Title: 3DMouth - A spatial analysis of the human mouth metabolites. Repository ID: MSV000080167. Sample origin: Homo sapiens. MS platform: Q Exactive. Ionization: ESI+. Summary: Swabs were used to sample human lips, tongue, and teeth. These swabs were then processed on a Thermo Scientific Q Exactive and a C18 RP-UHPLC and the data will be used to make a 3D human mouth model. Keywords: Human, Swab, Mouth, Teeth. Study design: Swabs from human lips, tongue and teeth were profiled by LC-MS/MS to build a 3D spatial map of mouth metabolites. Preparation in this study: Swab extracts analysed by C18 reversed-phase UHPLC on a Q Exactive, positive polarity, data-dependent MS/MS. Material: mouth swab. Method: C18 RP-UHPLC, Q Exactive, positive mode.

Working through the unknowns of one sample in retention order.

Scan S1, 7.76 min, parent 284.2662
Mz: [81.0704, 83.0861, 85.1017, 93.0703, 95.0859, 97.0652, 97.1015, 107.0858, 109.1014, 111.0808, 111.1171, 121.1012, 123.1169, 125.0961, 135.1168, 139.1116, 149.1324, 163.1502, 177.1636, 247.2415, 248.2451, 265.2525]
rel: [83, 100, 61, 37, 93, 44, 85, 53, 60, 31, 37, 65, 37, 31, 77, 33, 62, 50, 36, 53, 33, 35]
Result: Losses from the precursor: 2 H2O to 248.2451. Ion formula C18H35O2+; adduct and structure open. What was isolated is the M+1 isotope of that ion. Estimated probability 0.97.

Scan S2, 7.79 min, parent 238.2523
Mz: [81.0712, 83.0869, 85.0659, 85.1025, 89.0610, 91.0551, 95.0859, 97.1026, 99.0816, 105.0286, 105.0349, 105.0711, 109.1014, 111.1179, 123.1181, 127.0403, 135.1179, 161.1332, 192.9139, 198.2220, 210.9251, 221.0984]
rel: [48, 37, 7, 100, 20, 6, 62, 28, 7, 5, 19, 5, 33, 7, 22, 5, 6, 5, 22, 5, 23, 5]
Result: Best ion formula, uncertain: C16H32N+. May be an in-source fragment.

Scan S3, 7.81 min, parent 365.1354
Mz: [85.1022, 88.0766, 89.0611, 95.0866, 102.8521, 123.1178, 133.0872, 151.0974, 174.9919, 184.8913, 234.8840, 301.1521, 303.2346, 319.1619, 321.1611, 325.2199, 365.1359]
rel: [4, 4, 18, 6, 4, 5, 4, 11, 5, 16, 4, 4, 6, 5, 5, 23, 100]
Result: By mass alone: 133.0872 C6H13O3+, 123.1178 C9H15+, 95.0866 C7H11+, 88.0766 C4H10NO+, 85.1022 C6H13+. Often a marker: 133.0872 (polyethylene glycol unit); isomers are possible.

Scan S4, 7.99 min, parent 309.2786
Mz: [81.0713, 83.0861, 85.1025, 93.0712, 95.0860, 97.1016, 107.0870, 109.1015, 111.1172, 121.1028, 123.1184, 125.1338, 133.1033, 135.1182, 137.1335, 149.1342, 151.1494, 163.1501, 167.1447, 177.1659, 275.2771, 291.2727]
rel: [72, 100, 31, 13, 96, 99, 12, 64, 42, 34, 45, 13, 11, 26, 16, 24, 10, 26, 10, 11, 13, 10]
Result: Ion formula C20H37O2+; adduct and structure open. This scan alone may not settle the call. Estimated probability 0.97.

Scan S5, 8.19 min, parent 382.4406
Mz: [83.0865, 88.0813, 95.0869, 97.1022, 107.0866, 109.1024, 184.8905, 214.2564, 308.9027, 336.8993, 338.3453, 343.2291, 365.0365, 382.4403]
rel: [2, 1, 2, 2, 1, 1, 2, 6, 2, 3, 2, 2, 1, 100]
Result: By mass alone: 109.1024 C8H13+, 107.0866 C8H11+, 97.1022 C7H13+, 83.0865 C6H11+.

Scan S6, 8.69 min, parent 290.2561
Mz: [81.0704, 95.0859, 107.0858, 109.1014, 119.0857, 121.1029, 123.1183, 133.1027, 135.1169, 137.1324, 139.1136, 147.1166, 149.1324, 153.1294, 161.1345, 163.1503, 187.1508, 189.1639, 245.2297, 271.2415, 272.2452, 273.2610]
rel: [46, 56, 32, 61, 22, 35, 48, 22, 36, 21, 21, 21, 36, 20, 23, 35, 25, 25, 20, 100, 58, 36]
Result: Ion formula C20H33O+; adduct and structure open. What was isolated is the M+1 isotope of that ion.

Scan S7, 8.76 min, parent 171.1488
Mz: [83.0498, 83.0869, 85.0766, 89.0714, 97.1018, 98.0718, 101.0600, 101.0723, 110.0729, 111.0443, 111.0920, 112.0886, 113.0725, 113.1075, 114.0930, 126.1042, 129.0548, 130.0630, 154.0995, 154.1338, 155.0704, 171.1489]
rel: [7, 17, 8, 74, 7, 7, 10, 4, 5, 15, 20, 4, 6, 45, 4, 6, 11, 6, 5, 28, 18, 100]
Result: Ion C9H19N2O+, likely [M+H]+ of C9H18N2O; structure open. Estimated probability 0.80.

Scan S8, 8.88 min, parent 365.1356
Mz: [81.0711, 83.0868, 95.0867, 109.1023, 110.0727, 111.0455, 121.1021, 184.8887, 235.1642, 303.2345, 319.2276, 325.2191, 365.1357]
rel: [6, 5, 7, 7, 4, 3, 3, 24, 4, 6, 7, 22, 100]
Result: By mass alone: 121.1021 C9H13+, 109.1023 C8H13+, 95.0867 C7H11+, 81.0711 C6H9+.

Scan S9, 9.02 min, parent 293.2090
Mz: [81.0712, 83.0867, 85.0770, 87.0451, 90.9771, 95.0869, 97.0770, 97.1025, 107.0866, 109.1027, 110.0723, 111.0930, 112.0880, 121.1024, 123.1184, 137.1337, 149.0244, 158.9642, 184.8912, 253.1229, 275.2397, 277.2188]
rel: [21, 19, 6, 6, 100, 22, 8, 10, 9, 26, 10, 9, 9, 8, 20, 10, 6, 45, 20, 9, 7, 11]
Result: By mass alone: 137.1337 C10H17+, 87.0451 C4H7O2+, 85.0770 C4H9N2+, 83.0867 C6H11+.

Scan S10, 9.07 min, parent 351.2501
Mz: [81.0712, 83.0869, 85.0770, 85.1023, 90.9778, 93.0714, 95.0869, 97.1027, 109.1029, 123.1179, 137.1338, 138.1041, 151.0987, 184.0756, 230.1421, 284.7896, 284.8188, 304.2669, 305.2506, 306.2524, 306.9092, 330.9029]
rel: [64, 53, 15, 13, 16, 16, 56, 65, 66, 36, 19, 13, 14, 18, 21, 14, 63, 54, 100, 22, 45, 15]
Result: By mass alone: 137.1338 C10H17+, 123.1179 C9H15+, 85.1023 C6H13+, 85.0770 C4H9N2+.

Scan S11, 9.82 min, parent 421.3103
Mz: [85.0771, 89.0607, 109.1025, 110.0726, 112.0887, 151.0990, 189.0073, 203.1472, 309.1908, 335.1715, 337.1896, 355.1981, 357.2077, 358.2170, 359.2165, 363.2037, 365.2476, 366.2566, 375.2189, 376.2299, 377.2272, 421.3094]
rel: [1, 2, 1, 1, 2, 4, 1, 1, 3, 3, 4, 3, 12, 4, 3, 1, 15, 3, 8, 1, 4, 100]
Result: By mass alone: 89.0607 C4H9O2+, 85.0771 C4H9N2+.

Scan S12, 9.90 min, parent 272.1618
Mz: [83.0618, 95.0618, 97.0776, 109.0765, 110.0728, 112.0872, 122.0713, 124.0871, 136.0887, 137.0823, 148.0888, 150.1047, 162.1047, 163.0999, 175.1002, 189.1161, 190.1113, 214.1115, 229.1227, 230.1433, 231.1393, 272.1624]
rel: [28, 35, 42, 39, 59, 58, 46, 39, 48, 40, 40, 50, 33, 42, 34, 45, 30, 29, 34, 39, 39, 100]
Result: By mass alone: 124.0871 C6H10N3+, 122.0713 C6H8N3+, 112.0872 C5H10N3+, 109.0765 C6H9N2+.

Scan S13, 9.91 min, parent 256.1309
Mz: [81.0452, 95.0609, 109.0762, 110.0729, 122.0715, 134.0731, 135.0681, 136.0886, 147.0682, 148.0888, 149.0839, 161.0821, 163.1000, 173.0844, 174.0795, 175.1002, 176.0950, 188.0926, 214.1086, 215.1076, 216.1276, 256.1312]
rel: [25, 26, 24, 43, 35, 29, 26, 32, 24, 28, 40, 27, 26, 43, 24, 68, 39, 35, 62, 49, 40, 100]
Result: Losses from the precursor: C6H10O4 to 110.0729. By mass alone: 122.0715 C6H8N3+, 109.0762 C6H9N2+, 95.0609 C5H7N2+, 81.0452 C4H5N2+.

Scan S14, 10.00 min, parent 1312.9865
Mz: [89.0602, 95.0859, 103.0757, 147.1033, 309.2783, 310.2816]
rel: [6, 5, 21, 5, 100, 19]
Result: By mass alone: 95.0859 C7H11+, 89.0602 C4H9O2+.

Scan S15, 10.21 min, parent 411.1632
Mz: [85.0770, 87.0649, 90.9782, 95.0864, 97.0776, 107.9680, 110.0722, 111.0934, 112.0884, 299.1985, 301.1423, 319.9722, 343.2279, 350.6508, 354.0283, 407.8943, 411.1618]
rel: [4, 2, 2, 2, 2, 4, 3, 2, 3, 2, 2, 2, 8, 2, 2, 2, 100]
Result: Best ion formula, uncertain: C18H28NaO9+. Another ion of the same compound would help confirm this.
